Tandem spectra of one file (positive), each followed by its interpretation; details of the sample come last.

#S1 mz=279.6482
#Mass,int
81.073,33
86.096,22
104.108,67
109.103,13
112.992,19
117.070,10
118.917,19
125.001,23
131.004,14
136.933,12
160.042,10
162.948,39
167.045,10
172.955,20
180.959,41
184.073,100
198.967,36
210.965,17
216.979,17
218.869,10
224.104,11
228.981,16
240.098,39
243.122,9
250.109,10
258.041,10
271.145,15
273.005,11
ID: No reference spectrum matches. No formula scored well. Observed at 8.0 min.

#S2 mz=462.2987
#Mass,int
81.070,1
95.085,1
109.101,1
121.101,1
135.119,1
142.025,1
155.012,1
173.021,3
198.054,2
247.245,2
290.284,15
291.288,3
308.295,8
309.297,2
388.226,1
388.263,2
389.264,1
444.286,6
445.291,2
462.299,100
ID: Likely the lipid LPE O-18:3 (C23H44NO6P, [M+H]+). Observed at 8.1 min.
Assigned peaks: 462.299 C23H45NO6P+ (precursor); 388.263 C20H39NO4P+; 388.226 C19H35NO5P+; 308.295 C20H38NO+; 290.284 C20H36N+; 198.054 C5H13NO5P+; 173.021 C3H10O6P+; 155.012 C3H8O5P+; 121.101 C9H13+; 109.101 C8H13+; 95.085 C7H11+

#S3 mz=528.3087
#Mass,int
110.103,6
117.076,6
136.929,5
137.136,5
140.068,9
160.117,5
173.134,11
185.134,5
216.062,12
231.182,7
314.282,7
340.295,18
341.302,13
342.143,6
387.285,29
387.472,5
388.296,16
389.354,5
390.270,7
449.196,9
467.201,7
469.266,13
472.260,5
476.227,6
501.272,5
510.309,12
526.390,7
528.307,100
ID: Ion formula probably C27H47NO7P+. A better scan would help confirm this. Observed at 8.1 min.

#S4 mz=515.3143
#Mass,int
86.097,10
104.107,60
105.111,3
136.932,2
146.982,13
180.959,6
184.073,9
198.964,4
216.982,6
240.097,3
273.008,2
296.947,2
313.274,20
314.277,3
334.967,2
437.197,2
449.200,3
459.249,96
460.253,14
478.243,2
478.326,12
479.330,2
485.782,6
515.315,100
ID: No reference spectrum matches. No formula scored well. By mass alone: 104.107 C5H14NO+, 86.097 C5H12N+. Commonly read as 104.107 (choline), though other structures fit. Observed at 8.3 min.

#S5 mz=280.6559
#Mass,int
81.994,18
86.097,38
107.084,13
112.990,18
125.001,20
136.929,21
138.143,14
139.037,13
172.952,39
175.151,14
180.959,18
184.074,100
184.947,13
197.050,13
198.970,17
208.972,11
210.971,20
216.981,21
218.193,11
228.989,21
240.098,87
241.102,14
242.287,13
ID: Reads as inorganic or metal-containing ion. A better scan would help confirm this. Observed at 8.3 min.

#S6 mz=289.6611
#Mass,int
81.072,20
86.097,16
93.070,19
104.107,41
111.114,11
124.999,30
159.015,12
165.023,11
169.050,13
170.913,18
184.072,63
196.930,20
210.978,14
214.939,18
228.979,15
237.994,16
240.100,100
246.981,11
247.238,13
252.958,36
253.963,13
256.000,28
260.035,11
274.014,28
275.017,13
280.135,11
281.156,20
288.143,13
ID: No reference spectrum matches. No formula scored well. By mass alone: 86.097 C5H12N+. Observed at 8.5 min.

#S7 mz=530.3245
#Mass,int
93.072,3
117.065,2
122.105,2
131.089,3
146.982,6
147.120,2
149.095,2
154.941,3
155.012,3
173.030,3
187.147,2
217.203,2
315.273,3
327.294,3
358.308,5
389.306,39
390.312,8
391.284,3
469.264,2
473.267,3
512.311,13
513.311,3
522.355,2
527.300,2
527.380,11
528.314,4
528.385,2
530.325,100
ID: Composition C27H49NO7P+; not identified further. Observed at 8.5 min.

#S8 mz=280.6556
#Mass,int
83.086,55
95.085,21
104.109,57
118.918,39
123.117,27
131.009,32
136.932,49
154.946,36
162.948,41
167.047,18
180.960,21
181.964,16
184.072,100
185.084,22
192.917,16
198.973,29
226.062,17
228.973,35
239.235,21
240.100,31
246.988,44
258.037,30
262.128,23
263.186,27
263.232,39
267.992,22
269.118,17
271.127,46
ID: Reads as inorganic or metal-containing ion. A better scan would help confirm this. Observed at 8.5 min.

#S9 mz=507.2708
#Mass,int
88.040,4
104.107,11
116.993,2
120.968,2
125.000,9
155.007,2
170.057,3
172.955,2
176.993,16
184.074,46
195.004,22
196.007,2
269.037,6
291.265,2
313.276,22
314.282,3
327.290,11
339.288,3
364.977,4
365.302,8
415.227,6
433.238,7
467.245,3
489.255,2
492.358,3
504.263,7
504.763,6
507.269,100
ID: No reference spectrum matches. No formula scored well. By mass alone: 104.107 C5H14NO+, 88.040 C3H6NO2+. Commonly read as 104.107 (choline), though other structures fit. Observed at 8.5 min.

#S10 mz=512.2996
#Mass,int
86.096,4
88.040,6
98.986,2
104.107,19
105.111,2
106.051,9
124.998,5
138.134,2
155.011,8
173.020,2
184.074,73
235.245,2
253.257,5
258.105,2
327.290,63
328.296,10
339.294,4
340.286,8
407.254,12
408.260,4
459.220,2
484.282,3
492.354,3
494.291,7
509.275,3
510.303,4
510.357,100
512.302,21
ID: Composition C23H47NO9P+; not identified further. Likely class: Glycerophospholipids. Observed at 8.5 min.
Assigned peaks: 512.302 C23H47NO9P+ (precursor); 494.291 C23H45NO8P+; 340.286 C20H38NO3+; 327.290 C20H39O3+; 184.074 C5H15NO4P+; 155.011 C3H8O5P+; 106.051 C3H8NO3+; 104.107 C5H14NO+; 88.040 C3H6NO2+

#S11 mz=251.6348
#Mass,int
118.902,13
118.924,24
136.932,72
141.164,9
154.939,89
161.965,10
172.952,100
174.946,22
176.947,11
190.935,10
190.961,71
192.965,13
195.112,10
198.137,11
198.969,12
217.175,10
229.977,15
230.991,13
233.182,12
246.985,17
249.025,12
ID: Reads as inorganic or metal-containing ion. Observed at 8.6 min.

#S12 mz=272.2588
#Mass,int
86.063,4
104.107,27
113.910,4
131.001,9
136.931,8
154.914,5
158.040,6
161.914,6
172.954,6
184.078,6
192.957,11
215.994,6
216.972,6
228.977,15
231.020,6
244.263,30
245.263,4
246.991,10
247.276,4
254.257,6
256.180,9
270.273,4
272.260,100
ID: Composition C16H34NO2+; not identified further. Observed at 8.6 min.

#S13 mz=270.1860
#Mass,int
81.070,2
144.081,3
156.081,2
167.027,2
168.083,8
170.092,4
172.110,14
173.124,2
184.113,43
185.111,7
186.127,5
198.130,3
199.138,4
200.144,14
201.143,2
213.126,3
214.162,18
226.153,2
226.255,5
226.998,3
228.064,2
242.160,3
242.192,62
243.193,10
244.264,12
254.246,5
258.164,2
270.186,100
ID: C18H24NO+; most likely C18H23NO as [M+H]+. No structure assigned. A better scan would help confirm this. Observed at 8.7 min.
Assigned peaks: 270.186 C18H24NO+ (precursor); 242.192 C17H24N+; 200.144 C14H18N+; 184.113 C13H14N+; 144.081 C10H10N+

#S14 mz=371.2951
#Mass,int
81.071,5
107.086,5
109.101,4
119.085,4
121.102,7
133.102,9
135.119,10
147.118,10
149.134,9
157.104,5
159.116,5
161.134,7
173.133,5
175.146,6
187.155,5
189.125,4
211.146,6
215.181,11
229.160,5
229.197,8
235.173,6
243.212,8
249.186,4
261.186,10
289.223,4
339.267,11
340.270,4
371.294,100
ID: Composition C25H39O2+; not identified further. Observed at 8.7 min.

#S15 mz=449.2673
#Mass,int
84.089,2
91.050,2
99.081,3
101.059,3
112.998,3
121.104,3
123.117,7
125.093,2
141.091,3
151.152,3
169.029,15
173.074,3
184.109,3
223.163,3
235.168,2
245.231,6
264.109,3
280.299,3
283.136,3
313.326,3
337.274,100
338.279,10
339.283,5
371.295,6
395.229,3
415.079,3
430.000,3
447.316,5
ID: [M+H]+ of C22H41O7P; a weak lead is CCCCCC=CCC=CCCCCCCCC(=O)OCC(O)COP(=O)(O)OC or something close to it. Likely class: Glycerophospholipids. Observed at 8.7 min.
Assigned peaks: 337.274 C21H37O3+; 123.117 C9H15+
Chance of each structure for C22H41O7P [M+H]+: 0.35 CCCCCC=CCC=CCCCCCCCC(=O)OCC(O)COP(=O)(O)OC; 0.04 CCCCCC=CCC=CCCCCCCCC(=O)OC(CO)COP(=O)(O)OC (in silico); 0.61 something else

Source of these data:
Sample origin: Mus musculus
Instrument: Bruker impact HD (Q-TOF)
Preparation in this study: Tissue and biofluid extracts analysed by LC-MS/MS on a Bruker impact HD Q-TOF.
Sample: material: colon; time: embryonic day 17.5; treatment: saline (vehicle control)
Dataset: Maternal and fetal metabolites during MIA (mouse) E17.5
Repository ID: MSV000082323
